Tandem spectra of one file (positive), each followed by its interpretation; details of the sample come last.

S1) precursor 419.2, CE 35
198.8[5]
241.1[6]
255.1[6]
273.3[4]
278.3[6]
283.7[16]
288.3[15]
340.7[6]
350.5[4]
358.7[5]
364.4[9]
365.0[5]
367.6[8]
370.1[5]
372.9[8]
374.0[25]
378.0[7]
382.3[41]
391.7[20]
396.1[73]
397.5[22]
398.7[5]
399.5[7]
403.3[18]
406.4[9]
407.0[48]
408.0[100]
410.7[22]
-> Best ion formula, uncertain: C19H31O10+. This spectrum alone may not be enough to confirm it. It comes off at 25.6 min.

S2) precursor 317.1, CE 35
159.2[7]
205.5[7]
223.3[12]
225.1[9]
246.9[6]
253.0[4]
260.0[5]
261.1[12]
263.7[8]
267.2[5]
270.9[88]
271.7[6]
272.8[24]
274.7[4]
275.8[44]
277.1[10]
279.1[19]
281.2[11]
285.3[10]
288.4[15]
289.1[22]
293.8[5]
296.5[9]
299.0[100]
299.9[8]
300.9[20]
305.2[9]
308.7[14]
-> Best ion formula, uncertain: C14H13N4O5+. This spectrum alone may not be enough to confirm it. It comes off at 29.4 min.

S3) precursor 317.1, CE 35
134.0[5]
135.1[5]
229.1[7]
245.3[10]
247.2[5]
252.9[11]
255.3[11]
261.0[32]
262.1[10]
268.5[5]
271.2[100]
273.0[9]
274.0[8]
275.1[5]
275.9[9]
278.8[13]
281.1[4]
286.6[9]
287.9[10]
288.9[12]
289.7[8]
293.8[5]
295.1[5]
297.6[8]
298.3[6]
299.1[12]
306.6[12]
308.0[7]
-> Best ion formula, uncertain: C14H13N4O5+. This spectrum alone may not be enough to confirm it. It comes off at 36.9 min.

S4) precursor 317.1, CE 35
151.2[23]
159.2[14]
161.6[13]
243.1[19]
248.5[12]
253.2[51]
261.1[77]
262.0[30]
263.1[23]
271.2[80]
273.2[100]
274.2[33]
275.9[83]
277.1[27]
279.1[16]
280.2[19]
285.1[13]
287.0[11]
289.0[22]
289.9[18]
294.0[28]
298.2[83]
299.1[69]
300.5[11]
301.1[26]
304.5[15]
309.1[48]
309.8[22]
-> Best ion formula, uncertain: C14H13N4O5+. This spectrum alone may not be enough to confirm it. It comes off at 33.2 min.

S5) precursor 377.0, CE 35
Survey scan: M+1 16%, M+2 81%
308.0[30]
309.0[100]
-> Reads as inorganic or metal-containing ion. This scan alone may not settle the call. Estimated probability 0.78. It comes off at 19.0 min.

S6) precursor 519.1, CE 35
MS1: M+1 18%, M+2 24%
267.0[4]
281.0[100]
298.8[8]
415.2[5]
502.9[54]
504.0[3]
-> Reads as siloxane background ion. This scan alone may not settle the call. Estimated probability 0.93. It comes off at 47.0 min.

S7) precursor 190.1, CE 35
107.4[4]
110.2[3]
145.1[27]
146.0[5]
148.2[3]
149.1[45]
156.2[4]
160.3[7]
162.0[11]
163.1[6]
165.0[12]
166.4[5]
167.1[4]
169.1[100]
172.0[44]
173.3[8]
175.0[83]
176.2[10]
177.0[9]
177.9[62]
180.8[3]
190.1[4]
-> Best ion formula, uncertain: C7H12NO5+. This spectrum alone may not be enough to confirm it. It comes off at 21.4 min.

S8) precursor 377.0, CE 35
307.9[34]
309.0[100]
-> Reads as inorganic or metal-containing ion. This scan alone may not settle the call. Estimated probability 0.78. It comes off at 22.1 min.

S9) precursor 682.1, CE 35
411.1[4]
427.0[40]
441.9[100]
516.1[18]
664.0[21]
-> Reads as inorganic or metal-containing ion. This scan alone may not settle the call. Estimated probability 0.78. It comes off at 40.6 min.

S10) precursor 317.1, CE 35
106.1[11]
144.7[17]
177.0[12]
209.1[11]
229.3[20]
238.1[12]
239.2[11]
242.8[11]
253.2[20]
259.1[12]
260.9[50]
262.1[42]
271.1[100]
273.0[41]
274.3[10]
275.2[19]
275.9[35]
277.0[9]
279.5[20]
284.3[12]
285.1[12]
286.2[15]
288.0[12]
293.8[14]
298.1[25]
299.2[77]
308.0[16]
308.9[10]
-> Best ion formula, uncertain: C14H13N4O5+. This spectrum alone may not be enough to confirm it. It comes off at 32.8 min.

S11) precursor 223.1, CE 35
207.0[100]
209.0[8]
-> Reads as siloxane background ion. This scan alone may not settle the call. Estimated probability 0.93. It comes off at 26.1 min.

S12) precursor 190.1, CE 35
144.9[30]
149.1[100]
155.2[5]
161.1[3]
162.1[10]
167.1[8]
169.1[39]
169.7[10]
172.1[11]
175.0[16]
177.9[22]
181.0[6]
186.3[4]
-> Best ion formula, uncertain: C7H12NO5+. This spectrum alone may not be enough to confirm it. The spectrum may be mixed. It comes off at 25.2 min.

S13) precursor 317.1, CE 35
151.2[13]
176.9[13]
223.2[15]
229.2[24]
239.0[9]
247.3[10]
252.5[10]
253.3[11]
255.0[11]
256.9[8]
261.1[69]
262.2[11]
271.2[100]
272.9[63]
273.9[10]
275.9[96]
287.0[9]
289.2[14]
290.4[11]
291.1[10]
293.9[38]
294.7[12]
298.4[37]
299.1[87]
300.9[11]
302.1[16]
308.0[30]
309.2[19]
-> Best ion formula, uncertain: C14H13N4O5+. This spectrum alone may not be enough to confirm it. It comes off at 30.8 min.

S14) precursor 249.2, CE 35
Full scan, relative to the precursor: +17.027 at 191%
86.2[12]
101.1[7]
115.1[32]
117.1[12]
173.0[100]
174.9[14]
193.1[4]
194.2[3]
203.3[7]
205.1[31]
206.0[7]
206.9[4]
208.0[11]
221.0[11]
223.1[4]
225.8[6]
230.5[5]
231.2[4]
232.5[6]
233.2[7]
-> Best ion formula, uncertain: C13H29O4+. This spectrum alone may not be enough to confirm it. It comes off at 28.9 min.

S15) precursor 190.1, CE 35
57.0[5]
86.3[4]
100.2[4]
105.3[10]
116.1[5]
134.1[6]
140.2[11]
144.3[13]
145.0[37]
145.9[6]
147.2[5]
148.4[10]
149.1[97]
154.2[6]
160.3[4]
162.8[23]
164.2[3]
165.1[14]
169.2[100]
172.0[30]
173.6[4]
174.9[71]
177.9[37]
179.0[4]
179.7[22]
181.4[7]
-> Best ion formula, uncertain: C7H12NO5+. This spectrum alone may not be enough to confirm it. It comes off at 24.6 min.

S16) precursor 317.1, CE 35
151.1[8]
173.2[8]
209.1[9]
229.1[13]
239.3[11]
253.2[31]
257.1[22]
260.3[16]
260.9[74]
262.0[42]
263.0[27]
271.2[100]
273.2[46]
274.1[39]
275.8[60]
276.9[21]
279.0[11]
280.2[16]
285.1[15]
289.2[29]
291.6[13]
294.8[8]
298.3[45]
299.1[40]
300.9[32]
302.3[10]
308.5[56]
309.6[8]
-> Best ion formula, uncertain: C14H13N4O5+. This spectrum alone may not be enough to confirm it. It comes off at 34.6 min.

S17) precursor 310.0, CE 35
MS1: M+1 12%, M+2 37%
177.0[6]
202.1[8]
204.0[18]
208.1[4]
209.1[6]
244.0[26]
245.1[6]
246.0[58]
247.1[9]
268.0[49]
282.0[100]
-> Reads as inorganic or metal-containing ion. This scan alone may not settle the call. Estimated probability 0.78. It comes off at 55.3 min.

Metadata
Acquired on: LTQ-FT (Thermo Fisher Scientific)
Sample metadata: blank or medium control
Study: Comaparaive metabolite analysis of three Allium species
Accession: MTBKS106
